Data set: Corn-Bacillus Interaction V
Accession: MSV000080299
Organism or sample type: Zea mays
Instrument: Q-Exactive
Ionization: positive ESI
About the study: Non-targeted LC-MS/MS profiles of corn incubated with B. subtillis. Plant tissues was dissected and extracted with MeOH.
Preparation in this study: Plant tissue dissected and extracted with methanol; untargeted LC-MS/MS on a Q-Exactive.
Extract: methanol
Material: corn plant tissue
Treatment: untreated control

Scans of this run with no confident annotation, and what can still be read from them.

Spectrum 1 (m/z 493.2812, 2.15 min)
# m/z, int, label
493.2808, 100, C28H37N4O4+ (precursor)
265.0856, 33, C17H13O3+
155.1179, 22, C8H15N2O+
251.0700, 13, C16H11O3+
229.2023, 12, C11H25N4O+
98.0964, 10, C6H12N+
119.0492, 10, C8H7O+
464.2542, 8, C27H34N3O4+
266.0889, 8, 
120.0573, 6, C8H8O+•
100.0757, 6, C5H10NO+
214.1914, 6, C11H24N3O+
112.1121, 6, C7H14N+
450.2388, 5, C26H32N3O4+
Annotation: [M+H]+ of C28H36N4O4; a weak lead is O=C1C2c3cc(ccc3OC2c2ccc(O)cc2)C2CC(O)=NCCCN1CCCCNCCCN2 or something close to it. Class: 2-arylbenzofuran flavonoids. Confidence 0.52.
Ranked candidates for C28H36N4O4 [M+H]+: 35% O=C1C2c3cc(ccc3OC2c2ccc(O)cc2)C2CC(O)=NCCCN1CCCCNCCCN2; 12% O=C1CC2NCCCNCCCCN(CCCN1)C(=O)C=Cc1ccc(O)c(c1)Oc1ccc2cc1; 11% O=C1CC2NCCCNCCCCN(CCCN1)C(=O)C1c3c(cccc32)OC1c1ccc(O)cc1; 6% O=C1CC2NCCCCNCCCN(CCCN1)C(=O)C1c3cc2ccc3OC1c1ccc(O)cc1; 36% something else

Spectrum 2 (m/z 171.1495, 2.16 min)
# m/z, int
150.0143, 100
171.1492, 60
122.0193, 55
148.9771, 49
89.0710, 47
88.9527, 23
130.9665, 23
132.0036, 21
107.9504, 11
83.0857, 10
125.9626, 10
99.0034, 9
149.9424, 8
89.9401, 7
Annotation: Tentative composition C9H19N2O+. Another ion of the same compound would help confirm this. Some main peaks are unassigned, so the spectrum may be mixed.

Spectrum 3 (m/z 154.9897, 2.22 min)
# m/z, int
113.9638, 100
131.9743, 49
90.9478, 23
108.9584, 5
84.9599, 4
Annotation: Reads as inorganic or metal-containing ion. Confidence 0.80.

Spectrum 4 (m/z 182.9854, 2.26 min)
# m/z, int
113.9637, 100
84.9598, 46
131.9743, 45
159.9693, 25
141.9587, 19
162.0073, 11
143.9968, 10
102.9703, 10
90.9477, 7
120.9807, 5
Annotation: Reads as inorganic or metal-containing ion. Confidence 0.80.

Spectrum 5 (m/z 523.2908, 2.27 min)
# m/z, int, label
523.2910, 100, C29H39N4O5+ (precursor)
155.1182, 23, C8H15N2O+
281.0801, 22, C17H13O4+
295.0951, 19, C16H13N3O3+•
161.0233, 16, C9H5O3+
277.0863, 16, C18H13O3+
229.2059, 14, 
89.0598, 12, 
98.0976, 10, 
134.0743, 9, 
133.0300, 8, 
135.0820, 7, 
133.0875, 6, 
214.1948, 6, 
Annotation: Tentative composition C29H39N4O5+. This scan alone may not settle the call. Confidence 0.61.
Ranked candidates for C29H38N4O5 [M+H]+: 11% Ephedradine B, COc1cc(C2Oc3ccc4cc3C2C(=O)N2CCCCNCCCNC4CC(O)=NCCC2)ccc1O; 89% something else

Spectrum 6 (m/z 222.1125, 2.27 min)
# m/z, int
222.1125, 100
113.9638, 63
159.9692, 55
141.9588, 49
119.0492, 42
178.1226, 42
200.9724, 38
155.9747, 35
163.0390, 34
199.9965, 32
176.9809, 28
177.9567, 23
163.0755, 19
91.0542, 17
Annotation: Ion formula C12H16NO3+; adduct and structure open. This scan alone may not settle the call. Some main peaks are unassigned, so the spectrum may be mixed.

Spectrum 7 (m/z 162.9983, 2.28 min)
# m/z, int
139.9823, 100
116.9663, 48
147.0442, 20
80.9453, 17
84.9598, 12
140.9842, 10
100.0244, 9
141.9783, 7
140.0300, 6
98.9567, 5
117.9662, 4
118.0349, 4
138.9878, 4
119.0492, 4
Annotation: Reads as inorganic or metal-containing ion. Confidence 0.80.

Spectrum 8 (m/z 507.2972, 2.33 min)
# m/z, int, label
507.2961, 100, C29H39N4O4+ (precursor)
265.0861, 34, C17H13O3+
112.1131, 10, C7H14N+
409.1044, 7, 
155.1188, 6, C8H15N2O+
120.0577, 6, C8H8O+•
231.0503, 5, C10H7N4O3+
251.0716, 5, C16H11O3+
86.0796, 4, 
Annotation: Tentative composition C29H39N4O4+. Another ion of the same compound would help confirm this. Confidence 0.72.

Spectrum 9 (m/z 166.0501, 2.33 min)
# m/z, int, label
166.0499, 100, C8H8NO3+ (precursor)
84.9598, 33, 
123.0440, 15, C7H7O2+
95.0492, 12, C6H7O+
122.0600, 11, C7H8NO+
102.9703, 8, 
110.0601, 6, C6H8NO+
120.9808, 3, 
138.0549, 3, C7H8NO2+
151.0265, 3, 
141.0546, 2, 
143.9967, 2, 
124.0474, 1, 
Annotation: Ion formula C8H8NO3+; adduct and structure open. Possibly formed in the source. Confidence 0.96.

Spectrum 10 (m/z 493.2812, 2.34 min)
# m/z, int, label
493.2812, 100, C28H37N4O4+ (precursor)
265.0858, 35, C17H13O3+
155.1201, 22, 
251.0703, 15, C16H11O3+
119.0494, 11, C8H7O+
98.0966, 11, C6H12N+
229.2024, 11, C11H25N4O+
464.2551, 9, C27H34N3O4+
266.0892, 9, 
450.2397, 7, C26H32N3O4+
100.0757, 7, C5H10NO+
214.1914, 7, C11H24N3O+
322.1440, 5, C20H20NO3+
112.1122, 5, C7H14N+
Annotation: [M+H]+ of C28H36N4O4; a weak lead is O=C1C2c3cc(ccc3OC2c2ccc(O)cc2)C2CC(O)=NCCCN1CCCCNCCCN2 or something close to it. Class: 2-arylbenzofuran flavonoids. Confidence 0.51.
Ranked candidates for C28H36N4O4 [M+H]+: 35% O=C1C2c3cc(ccc3OC2c2ccc(O)cc2)C2CC(O)=NCCCN1CCCCNCCCN2; 12% O=C1CC2NCCCNCCCCN(CCCN1)C(=O)C=Cc1ccc(O)c(c1)Oc1ccc2cc1; 11% O=C1CC2NCCCNCCCCN(CCCN1)C(=O)C1c3c(cccc32)OC1c1ccc(O)cc1; 6% O=C1CC2NCCCCNCCCN(CCCN1)C(=O)C1c3cc2ccc3OC1c1ccc(O)cc1; 36% something else

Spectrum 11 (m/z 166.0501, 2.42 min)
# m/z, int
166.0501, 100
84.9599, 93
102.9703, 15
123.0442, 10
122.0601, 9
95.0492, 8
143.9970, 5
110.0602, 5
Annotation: Ion formula C8H8NO3+; adduct and structure open. Possibly formed in the source.

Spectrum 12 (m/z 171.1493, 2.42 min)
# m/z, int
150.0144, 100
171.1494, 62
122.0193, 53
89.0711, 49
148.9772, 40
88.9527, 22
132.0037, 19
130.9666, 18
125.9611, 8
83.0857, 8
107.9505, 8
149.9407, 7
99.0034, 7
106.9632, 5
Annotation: Tentative composition C9H19N2O+. Another ion of the same compound would help confirm this. Some main peaks are unassigned, so the spectrum may be mixed.

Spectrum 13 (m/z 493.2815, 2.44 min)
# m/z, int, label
493.2801, 100, C28H37N4O4+ (precursor)
265.0858, 31, C17H13O3+
155.1179, 21, C8H15N2O+
229.2022, 14, C11H25N4O+
251.0703, 14, C16H11O3+
98.0966, 12, C6H12N+
119.0495, 12, C8H7O+
112.1122, 10, C7H14N+
129.1386, 10, C7H17N2+
120.0574, 8, C8H8O+•
100.0759, 8, C5H10NO+
214.1921, 8, C11H24N3O+
464.2541, 7, C27H34N3O4+
450.2477, 6, 
Annotation: [M+H]+ of C28H36N4O4; a weak lead is O=C1CC2NCCCNCCCCN(CCCN1)C(=O)C1c3c(cccc32)OC1c1ccc(O)cc1 or something close to it. Confidence 0.51.
Ranked candidates for C28H36N4O4 [M+H]+: 27% O=C1C2c3cc(ccc3OC2c2ccc(O)cc2)C2CC(O)=NCCCN1CCCCNCCCN2; 15% O=C1CC2NCCCNCCCCN(CCCN1)C(=O)C=Cc1ccc(O)c(c1)Oc1ccc2cc1; 14% O=C1CC2NCCCNCCCCN(CCCN1)C(=O)C1c3c(cccc32)OC1c1ccc(O)cc1; 44% something else

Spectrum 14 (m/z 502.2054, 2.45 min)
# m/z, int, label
502.2050, 100, C24H33NNaO9+ (precursor)
232.0708, 58, C11H13NaO4+•
292.1152, 18, C13H19NNaO5+
233.0768, 15, 
262.1047, 13, C12H17NNaO4+
248.0936, 4, 
131.0721, 4, 
232.0498, 3, 
293.1245, 3, C12H21O8+
217.0509, 3, 
263.1122, 2, C11H19O7+
Annotation: Ion C24H33NNaO9+, likely [M+Na]+ of C24H33NO9; structure open. Confidence 0.78.
Ranked candidates for C24H33NO9 [M+Na]+: 20% COc1cc(C(NCCO)C(CO)Oc2c(OC)cc(C=CCO)cc2OC)cc(OC)c1O (in silico); 80% something else

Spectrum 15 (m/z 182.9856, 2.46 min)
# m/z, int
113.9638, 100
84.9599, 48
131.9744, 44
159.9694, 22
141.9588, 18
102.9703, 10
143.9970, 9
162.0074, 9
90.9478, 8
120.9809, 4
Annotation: Reads as inorganic or metal-containing ion. Confidence 0.80.

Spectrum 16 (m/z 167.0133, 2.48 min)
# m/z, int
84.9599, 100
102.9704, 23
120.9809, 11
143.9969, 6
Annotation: Reads as inorganic or metal-containing ion. Confidence 0.80.

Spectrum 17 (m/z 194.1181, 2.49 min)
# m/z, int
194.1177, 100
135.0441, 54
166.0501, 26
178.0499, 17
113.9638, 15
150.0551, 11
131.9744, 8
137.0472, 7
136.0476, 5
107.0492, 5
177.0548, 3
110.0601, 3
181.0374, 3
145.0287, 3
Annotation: Ion C11H16NO2+, likely [M+H]+ of C11H15NO2; structure open.

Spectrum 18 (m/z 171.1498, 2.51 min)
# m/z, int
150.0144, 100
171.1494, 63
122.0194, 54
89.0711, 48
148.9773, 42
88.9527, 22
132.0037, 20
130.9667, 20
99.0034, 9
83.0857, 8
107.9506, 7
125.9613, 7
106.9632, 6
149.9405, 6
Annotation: Tentative composition C9H19N2O+. The call may need more than this one scan. Some main peaks are unassigned, so the spectrum may be mixed.

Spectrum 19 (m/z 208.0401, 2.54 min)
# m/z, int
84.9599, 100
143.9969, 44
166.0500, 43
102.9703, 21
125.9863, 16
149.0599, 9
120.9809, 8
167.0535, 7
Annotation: Reads as calcium adduct ion (CaC7H10N3O2+). Confidence 0.80.

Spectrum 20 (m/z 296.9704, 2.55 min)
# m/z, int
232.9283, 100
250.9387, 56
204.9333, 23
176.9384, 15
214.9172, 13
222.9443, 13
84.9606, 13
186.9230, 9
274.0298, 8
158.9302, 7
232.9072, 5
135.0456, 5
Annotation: Reads as inorganic or metal-containing ion. Confidence 0.80.

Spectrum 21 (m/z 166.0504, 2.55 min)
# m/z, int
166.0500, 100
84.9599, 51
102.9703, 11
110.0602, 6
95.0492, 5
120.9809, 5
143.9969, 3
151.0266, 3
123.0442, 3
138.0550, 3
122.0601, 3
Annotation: Reads as calcium adduct ion (CaC2H12N3O3+). Confidence 0.59.

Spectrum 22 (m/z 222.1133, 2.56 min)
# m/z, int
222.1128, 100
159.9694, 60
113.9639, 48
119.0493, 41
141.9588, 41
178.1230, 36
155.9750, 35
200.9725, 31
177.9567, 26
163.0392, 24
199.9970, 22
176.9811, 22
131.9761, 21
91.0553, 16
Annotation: Ion formula C12H16NO3+; adduct and structure open. This scan alone may not settle the call. Some main peaks are unassigned, so the spectrum may be mixed.

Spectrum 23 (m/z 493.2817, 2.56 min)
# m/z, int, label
493.2806, 100, C28H37N4O4+ (precursor)
265.0860, 33, C17H13O3+
155.1181, 21, C8H15N2O+
251.0705, 17, C16H11O3+
119.0494, 10, C8H7O+
98.0974, 10, C6H12N+
112.1135, 9, 
120.0584, 8, 
100.0767, 8, C5H10NO+
147.0461, 7, 
214.1947, 7, 
129.1403, 7, 
322.1489, 6, 
266.0931, 6, C15H12N3O2+
Annotation: Ion C28H37N4O4+, likely [M+H]+ of C28H36N4O4; structure open. This scan alone may not settle the call. Confidence 0.93.
Ranked candidates for C28H36N4O4 [M+H]+: 25% O=C1C2c3cc(ccc3OC2c2ccc(O)cc2)C2CC(O)=NCCCN1CCCCNCCCN2; 15% O=C1CC2NCCCNCCCCN(CCCN1)C(=O)C=Cc1ccc(O)c(c1)Oc1ccc2cc1; 5% O=C1CC2NCCCCNCCCN(CCCN1)C(=O)C1c3cc2ccc3OC1c1ccc(O)cc1; 3% O=C1CC2NCCCNCCCCN(CCCN1)C(=O)C1c3c(cccc32)OC1c1ccc(O)cc1; 52% something else

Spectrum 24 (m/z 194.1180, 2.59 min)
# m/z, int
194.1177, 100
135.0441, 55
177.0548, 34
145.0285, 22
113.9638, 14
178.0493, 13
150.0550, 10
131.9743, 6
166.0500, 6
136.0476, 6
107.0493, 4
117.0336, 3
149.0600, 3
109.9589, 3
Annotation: Ion C11H16NO2+, likely [M+H]+ of C11H15NO2; structure open.

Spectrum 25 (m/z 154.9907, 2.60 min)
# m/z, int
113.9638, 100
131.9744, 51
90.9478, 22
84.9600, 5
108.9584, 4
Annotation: Reads as inorganic or metal-containing ion. Confidence 0.80.

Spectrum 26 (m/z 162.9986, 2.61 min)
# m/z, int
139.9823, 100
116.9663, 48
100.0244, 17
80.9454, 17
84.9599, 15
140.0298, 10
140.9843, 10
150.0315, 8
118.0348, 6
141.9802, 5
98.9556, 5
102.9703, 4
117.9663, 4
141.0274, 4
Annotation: Reads as inorganic or metal-containing ion. Confidence 0.80.

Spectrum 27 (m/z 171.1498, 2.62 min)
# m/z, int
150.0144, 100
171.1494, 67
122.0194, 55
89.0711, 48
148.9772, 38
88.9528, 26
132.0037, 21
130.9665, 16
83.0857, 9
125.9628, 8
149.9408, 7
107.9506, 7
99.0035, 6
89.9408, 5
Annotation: Tentative composition C9H19N2O+. The call may need more than this one scan. Some main peaks are unassigned, so the spectrum may be mixed.

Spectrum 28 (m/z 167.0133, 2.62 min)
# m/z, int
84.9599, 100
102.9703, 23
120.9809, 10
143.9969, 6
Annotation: Reads as inorganic or metal-containing ion. Confidence 0.80.

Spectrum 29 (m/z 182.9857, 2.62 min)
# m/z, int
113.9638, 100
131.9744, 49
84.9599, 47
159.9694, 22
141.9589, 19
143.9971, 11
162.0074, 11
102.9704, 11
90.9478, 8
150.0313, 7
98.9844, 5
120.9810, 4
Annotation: Reads as inorganic or metal-containing ion. Confidence 0.80.
